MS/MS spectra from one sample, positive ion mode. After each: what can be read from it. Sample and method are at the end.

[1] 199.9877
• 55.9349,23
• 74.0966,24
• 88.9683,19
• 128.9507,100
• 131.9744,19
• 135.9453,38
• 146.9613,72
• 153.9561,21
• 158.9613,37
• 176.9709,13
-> Reads as inorganic or metal-containing ion. (p = 0.80). It comes off at 1.7 min.

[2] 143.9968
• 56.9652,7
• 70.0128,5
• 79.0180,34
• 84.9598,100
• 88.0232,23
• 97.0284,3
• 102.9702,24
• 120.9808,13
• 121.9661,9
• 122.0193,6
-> Reads as inorganic or metal-containing ion. A better scan would help confirm this. (p = 0.78). It comes off at 1.5 min.

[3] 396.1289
• 136.0757,11 = C8H10NO+
• 192.1019,7 = C11H14NO2+
• 243.0652,12 = C14H11O4+ (loss of C4H11NO5)
• 257.0805,34 = C15H13O4+ (loss of C3H9NO5)
• 271.0597,100 = C15H11O5+ (loss of C3H11NO4)
• 272.0630,8
• 285.0752,14 = C16H13O5+ (loss of C2H9NO4)
• 299.0543,11 = C16H11O6+ (loss of C2H11NO3)
• 333.0962,18 = C17H17O7+ (loss of CH5NO2)
• 361.0919,8 = C18H17O8+ (loss of H2O + NH3)
-> Ion formula probably C18H22NO9+. (p = 0.63). It comes off at 1.9 min.

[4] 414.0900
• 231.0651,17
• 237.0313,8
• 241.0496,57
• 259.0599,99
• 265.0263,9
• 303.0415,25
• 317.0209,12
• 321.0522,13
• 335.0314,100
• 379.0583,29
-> No formula scored well. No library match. It comes off at 2.4 min.

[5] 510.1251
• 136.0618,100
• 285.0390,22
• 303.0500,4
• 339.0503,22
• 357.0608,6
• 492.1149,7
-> No formula scored well. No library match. It comes off at 2.3 min.

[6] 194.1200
• 58.0656,13 = C3H8N+ (loss of C8H8O2)
• 87.0439,2 = C4H7O2+ (loss of C7H9N)
• 89.0597,11
• 107.0492,3 = C7H7O+ (loss of C4H9NO)
• 133.0858,3
• 135.0440,45 = C8H7O2+ (loss of C3H9N)
• 136.0472,2
• 170.9574,1
• 194.1174,100 = C11H16NO2+ precursor
-> C11H16NO2+; most likely C11H15NO2 as [M+H]+. No structure assigned. (p = 0.84). It comes off at 2.4 min.
Possible structures for C11H15NO2 [M+H]+ (probability): Butyl 4-aminobenzoate, CCCCOC(=O)c1ccc(N)cc1: 20% | pentyl pyridine-4-carboxylate, CCCCCOC(=O)c1ccncc1: 4% | other: 76%

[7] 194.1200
• 58.0655,16 = C3H8N+ (loss of C8H8O2)
• 87.0440,2
• 89.0597,12
• 107.0490,2
• 121.0283,3 = C7H5O2+ (loss of C4H11N)
• 133.0856,3
• 135.0439,46 = C8H7O2+ (loss of C3H9N)
• 136.0472,2
• 150.0622,2
• 194.1174,100 = C11H16NO2+ precursor
-> C11H16NO2+; most likely C11H15NO2 as [M+H]+. No structure assigned. (p = 0.83). It comes off at 2.2 min.
Possible structures for C11H15NO2 [M+H]+ (probability): Butyl 4-aminobenzoate, CCCCOC(=O)c1ccc(N)cc1: 20% | pentyl pyridine-4-carboxylate, CCCCCOC(=O)c1ccncc1: 4% | other: 76%

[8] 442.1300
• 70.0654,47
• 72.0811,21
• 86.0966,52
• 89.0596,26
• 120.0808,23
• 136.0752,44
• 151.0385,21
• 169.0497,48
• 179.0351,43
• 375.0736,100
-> Low-mass fragments fit 120.0808 C8H10N+, 89.0596 C4H9O2+, 86.0966 C5H12N+, 72.0811 C4H10N+, 70.0654 C4H8N+. Commonly read as 120.0808 (phenylalanine immonium), 89.0596 (polyethylene glycol unit), 86.0966 (leucine or isoleucine immonium), though other structures fit. No formula scored well. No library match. It comes off at 2.5 min.

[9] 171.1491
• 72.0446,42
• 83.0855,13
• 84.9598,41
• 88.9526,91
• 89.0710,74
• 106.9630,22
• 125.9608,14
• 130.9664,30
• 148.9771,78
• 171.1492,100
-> C9H19N2O+; most likely C9H18N2O as [M+H]+. No structure assigned. Some main peaks are unassigned, so the spectrum may be mixed. It comes off at 1.6 min.

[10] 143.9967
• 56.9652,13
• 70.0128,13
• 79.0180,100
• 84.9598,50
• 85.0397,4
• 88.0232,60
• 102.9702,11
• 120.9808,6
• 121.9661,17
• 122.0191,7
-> Reads as inorganic or metal-containing ion. A better scan would help confirm this. (p = 0.77). It comes off at 2.0 min.

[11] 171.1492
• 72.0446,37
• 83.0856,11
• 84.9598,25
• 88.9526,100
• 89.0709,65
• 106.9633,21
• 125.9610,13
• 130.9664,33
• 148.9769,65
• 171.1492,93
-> C9H19N2O+; most likely C9H18N2O as [M+H]+. No structure assigned. Some main peaks are unassigned, so the spectrum may be mixed. It comes off at 1.8 min.

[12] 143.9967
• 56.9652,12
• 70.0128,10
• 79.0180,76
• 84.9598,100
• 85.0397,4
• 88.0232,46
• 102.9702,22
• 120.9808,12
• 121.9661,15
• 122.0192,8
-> Reads as inorganic or metal-containing ion. A better scan would help confirm this. (p = 0.78). It comes off at 1.6 min.

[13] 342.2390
• 70.0653,16 = C4H8N+
• 86.0965,87 = C5H12N+
• 87.0441,16 = C4H7O2+
• 116.0706,100 = C5H10NO2+
• 127.0391,2
• 131.0706,2
• 145.0497,2
• 199.1804,45 = C11H23N2O+ (loss of C6H9NO3)
• 227.1753,18 = C12H23N2O2+ (loss of C5H9NO2)
-> Tentatively Ile-Ile-Pro, CCC(C)C(N)C(=O)NC(C(=O)N1CCCC1C(=O)O)C(C)CC or a related isomer (C17H31N3O4, [M+H]+). Class: Carboxylic acids and derivatives. (p = 0.52). It comes off at 1.9 min.
Possible structures for C17H31N3O4 [M+H]+ (probability): Ile-Ile-Pro, CCC(C)C(N)C(=O)NC(C(=O)N1CCCC1C(=O)O)C(C)CC: 25% | Ile-Leu-Pro, CCC(C)C(N)C(=O)NC(CC(C)C)C(=O)N1CCCC1C(=O)O: 8% | Leu-Ile-Pro, CCC(C)C(NC(=O)C(N)CC(C)C)C(=O)N1CCCC1C(=O)O: 5% | Leu-Leu-Pro, CC(C)CC(N)C(=O)NC(CC(C)C)C(=O)N1CCCC1C(=O)O: 5% | other: 57%

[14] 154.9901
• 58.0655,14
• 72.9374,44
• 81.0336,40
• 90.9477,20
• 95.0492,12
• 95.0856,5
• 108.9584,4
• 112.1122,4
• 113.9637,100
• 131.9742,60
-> Reads as inorganic or metal-containing ion. (p = 0.80). It comes off at 1.7 min.

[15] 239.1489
• 59.0496,15 = C3H7O+ (loss of C7H16O5)
• 73.0286,22 = C3H5O2+ (loss of C7H18O4)
• 87.0442,23 = C4H7O2+ (loss of C6H16O4)
• 89.0598,100 = C4H9O2+ (*CCOCCO)
• 133.0858,38 = C6H13O3+ (*CCOCCOCCO)
• 195.1223,21 = C8H19O5+ (loss of C2H4O)
• 199.0630,5
• 217.0749,11
• 235.0849,8
• 239.1492,10 = C10H23O6+ precursor
-> [M+H]+ of C10H22O6, probably pentaethylene glycol, OCCOCCOCCOCCOCCO. (p = 0.85). It comes off at 2.0 min.
Possible structures for C10H22O6 [M+H]+ (probability): pentaethylene glycol, OCCOCCOCCOCCOCCO: 85% | other: 15%

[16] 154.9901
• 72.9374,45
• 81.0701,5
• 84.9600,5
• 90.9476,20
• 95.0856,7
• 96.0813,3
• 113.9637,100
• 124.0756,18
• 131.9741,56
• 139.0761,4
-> Reads as inorganic or metal-containing ion. (p = 0.80). It comes off at 1.8 min.

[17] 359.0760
• 86.0965,7
• 199.1806,3
• 250.1433,3
• 269.0440,70 = C15H9O5+ (loss of C3H6O3)
• 270.0473,4
• 287.0545,41 = C15H11O6+ (loss of C3H4O2)
• 323.0547,100 = C18H11O6+ (loss of 2 H2O)
• 324.0576,8
• 341.0658,8 = C18H13O7+ (loss of H2O)
• 359.0771,2 = C18H15O8+ precursor
-> C18H15O8+; most likely C18H14O8 as [M+H]+. No structure assigned. (p = 0.89). It comes off at 2.4 min.

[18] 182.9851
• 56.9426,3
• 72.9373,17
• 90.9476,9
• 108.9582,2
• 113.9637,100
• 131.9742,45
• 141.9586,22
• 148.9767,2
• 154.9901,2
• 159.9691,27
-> Reads as inorganic or metal-containing ion. (p = 0.80). It comes off at 1.7 min.

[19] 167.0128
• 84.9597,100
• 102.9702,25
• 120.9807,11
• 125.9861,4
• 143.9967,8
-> Reads as inorganic or metal-containing ion. (p = 0.80). It comes off at 2.0 min.

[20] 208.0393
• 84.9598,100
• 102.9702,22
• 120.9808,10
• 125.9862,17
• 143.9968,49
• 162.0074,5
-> Probably not a sample metabolite as such: calcium adduct ion, CaC7H10N3O2+. (p = 0.80). It comes off at 1.7 min.

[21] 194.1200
• 58.0655,17 = C3H8N+ (loss of C8H8O2)
• 87.0441,2 = C4H7O2+ (loss of C7H9N)
• 89.0597,11
• 107.0492,2 = C7H7O+ (loss of C4H9NO)
• 130.0170,2
• 133.0860,3
• 135.0439,44 = C8H7O2+ (loss of C3H9N)
• 194.1175,100 = C11H16NO2+ precursor
-> C11H16NO2+; most likely C11H15NO2 as [M+H]+. No structure assigned. (p = 0.83). It comes off at 2.0 min.
Possible structures for C11H15NO2 [M+H]+ (probability): Butyl 4-aminobenzoate, CCCCOC(=O)c1ccc(N)cc1: 20% | pentyl pyridine-4-carboxylate, CCCCCOC(=O)c1ccncc1: 4% | other: 76%

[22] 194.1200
• 58.0656,13 = C3H8N+ (loss of C8H8O2)
• 59.0496,6 = C3H7O+ (loss of C8H9NO)
• 87.0440,2 = C4H7O2+ (loss of C7H9N)
• 89.0597,11
• 107.0489,2 = C7H7O+ (loss of C4H9NO)
• 133.0860,3
• 135.0440,46 = C8H7O2+ (loss of C3H9N)
• 170.9576,1
• 180.0295,8
• 194.1175,100 = C11H16NO2+ precursor
-> C11H16NO2+; most likely C11H15NO2 as [M+H]+. No structure assigned. (p = 0.82). It comes off at 1.8 min.
Possible structures for C11H15NO2 [M+H]+ (probability): Butyl 4-aminobenzoate, CCCCOC(=O)c1ccc(N)cc1: 20% | pentyl pyridine-4-carboxylate, CCCCCOC(=O)c1ccncc1: 4% | other: 76%

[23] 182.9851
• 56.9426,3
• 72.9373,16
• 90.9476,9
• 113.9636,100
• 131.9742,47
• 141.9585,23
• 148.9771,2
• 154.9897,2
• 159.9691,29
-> Reads as inorganic or metal-containing ion. (p = 0.80). It comes off at 2.1 min.

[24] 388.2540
• 70.0654,12
• 72.0811,3
• 86.0964,13
• 87.0439,4 = C4H7O2+
• 89.0597,100 = C4H9O2+ (*CCOCCO)
• 133.0859,63 = C6H13O3+ (*CCOCCOCCO)
• 156.1378,3
• 177.1123,12 = C8H17O4+ (*CCOCCOCCOCCO)
• 229.1546,4
• 371.2273,23 = C16H35O9+ (loss of NH3)
-> [M+NH4]+ of C16H34O9, probably Octaethylene glycol, OCCOCCOCCOCCOCCOCCOCCOCCO. Class: Organooxygen compounds. (p = 0.89). It comes off at 1.5 min.
Possible structures for C16H34O9 [M+NH4]+ (probability): Octaethylene glycol, OCCOCCOCCOCCOCCOCCOCCOCCO: 89% | other: 11%

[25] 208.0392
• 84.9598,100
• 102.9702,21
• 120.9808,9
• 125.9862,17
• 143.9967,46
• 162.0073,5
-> Probably not a sample metabolite as such: calcium adduct ion, CaC7H10N3O2+. (p = 0.80). It comes off at 2.2 min.

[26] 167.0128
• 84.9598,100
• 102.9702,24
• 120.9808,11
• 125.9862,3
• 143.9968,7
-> Reads as inorganic or metal-containing ion. (p = 0.80). It comes off at 1.8 min.

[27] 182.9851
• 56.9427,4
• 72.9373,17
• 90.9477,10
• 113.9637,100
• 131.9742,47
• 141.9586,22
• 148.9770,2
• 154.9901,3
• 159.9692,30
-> Reads as inorganic or metal-containing ion. (p = 0.80). It comes off at 1.9 min.

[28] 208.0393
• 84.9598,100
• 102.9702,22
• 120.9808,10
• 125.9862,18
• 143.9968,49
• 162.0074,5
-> Probably not a sample metabolite as such: calcium adduct ion, CaC7H10N3O2+. (p = 0.80). It comes off at 2.0 min.

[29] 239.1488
• 73.0286,17 = C3H5O2+ (loss of C7H18O4)
• 87.0441,4 = C4H7O2+ (loss of C6H16O4)
• 89.0597,100 = C4H9O2+ (*CCOCCO)
• 107.0702,3
• 117.0539,2
• 133.0860,35 = C6H13O3+ (*CCOCCOCCO)
• 151.0963,4 = C6H15O4+ (*OCCOCCOCCO)
• 195.1232,19 = C8H19O5+ (loss of C2H4O)
• 222.0764,3
• 239.1488,8 = C10H23O6+ precursor
-> [M+H]+ of C10H22O6, probably pentaethylene glycol, OCCOCCOCCOCCOCCO. (p = 0.88). It comes off at 1.6 min.
Possible structures for C10H22O6 [M+H]+ (probability): pentaethylene glycol, OCCOCCOCCOCCOCCO: 88% | other: 12%

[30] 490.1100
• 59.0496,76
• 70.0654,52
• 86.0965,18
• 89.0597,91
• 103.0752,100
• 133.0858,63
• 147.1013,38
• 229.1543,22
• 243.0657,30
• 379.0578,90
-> Low-mass fragments fit 89.0597 C4H9O2+, 86.0965 C5H12N+, 70.0654 C4H8N+, 59.0496 C3H7O+. Commonly read as 89.0597 (polyethylene glycol unit), 86.0965 (leucine or isoleucine immonium), 70.0654 (proline immonium), though other structures fit. Candidate ion formulas, none certain: C18H24N3O11S+ 0.11. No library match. It comes off at 2.2 min.

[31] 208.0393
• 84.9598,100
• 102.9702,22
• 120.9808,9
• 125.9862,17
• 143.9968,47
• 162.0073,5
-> Probably not a sample metabolite as such: calcium adduct ion, CaC7H10N3O2+. (p = 0.80). It comes off at 1.6 min.

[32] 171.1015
• 55.0547,44 = C4H7+ (loss of C5H8O3)
• 72.0446,13
• 83.0856,100 = C6H11+ (loss of C3H4O3)
• 88.9526,27
• 89.0709,19
• 106.9631,7
• 107.0855,18 = C8H11+ (loss of CH2O2 + H2O)
• 125.0960,16 = C8H13O+ (loss of CH2O2)
• 130.9665,7
• 148.9770,14
-> C9H15O3+; most likely C9H14O3 as [M+H]+. No structure assigned. A better scan would help confirm this. (p = 0.86). It comes off at 1.9 min.

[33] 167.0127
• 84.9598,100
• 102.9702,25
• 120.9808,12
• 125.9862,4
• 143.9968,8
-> Reads as inorganic or metal-containing ion. (p = 0.80). It comes off at 2.3 min.

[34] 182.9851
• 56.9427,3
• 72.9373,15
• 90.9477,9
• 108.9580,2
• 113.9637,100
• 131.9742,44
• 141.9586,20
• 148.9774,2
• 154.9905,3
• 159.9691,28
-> Reads as inorganic or metal-containing ion. (p = 0.80). It comes off at 2.5 min.

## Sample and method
Source given for the study: environmental samples
Acquired on: Q Exactive
Preparation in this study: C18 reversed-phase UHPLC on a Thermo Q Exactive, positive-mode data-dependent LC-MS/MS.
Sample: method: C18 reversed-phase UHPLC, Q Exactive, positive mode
Data set: EMP 500 Metabolomics
Accession: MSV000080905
